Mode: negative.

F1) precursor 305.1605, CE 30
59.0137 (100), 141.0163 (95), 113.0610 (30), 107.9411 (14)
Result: Ion formula probably C14H25O7-. This scan alone may not settle the call. Estimated probability 0.83. The spectrum may be mixed. Observed at 15.6 min.
Fragment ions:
  m/z 59.0137 C2H3O2-
  m/z 113.0610 C6H9O2-

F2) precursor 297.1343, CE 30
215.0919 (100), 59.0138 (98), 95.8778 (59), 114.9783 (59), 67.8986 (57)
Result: Ion formula probably C15H21O6-. This scan alone may not settle the call. Estimated probability 0.84. The spectrum may be mixed. Observed at 15.6 min.
Fragment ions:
  m/z 59.0138 C2H3O2-
  m/z 215.0919 C10H15O5-

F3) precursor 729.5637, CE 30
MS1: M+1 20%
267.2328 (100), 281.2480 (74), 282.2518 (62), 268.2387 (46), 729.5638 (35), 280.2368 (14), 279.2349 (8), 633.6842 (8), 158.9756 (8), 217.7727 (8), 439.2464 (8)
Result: Likely the lipid PE O-36:2 (C41H80NO7P, [M-H]-). The selected precursor is its M+1 isotope peak. Estimated probability 0.76. Observed at 15.6 min.

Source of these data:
Source: Caenorhabditis elegans
Mass spectrometer: Thermo Orbitrap ID-X Tribrid
Genotype: osm-8(dr170) mutant
Time: day 1 adult
Medium: NGM plates with OP50, 51 mM NaCl
Material: whole worms (day 1 adults)
Method: negative mode lipidomics, C18
Sample: sample source: C.Elegans tissue
Study: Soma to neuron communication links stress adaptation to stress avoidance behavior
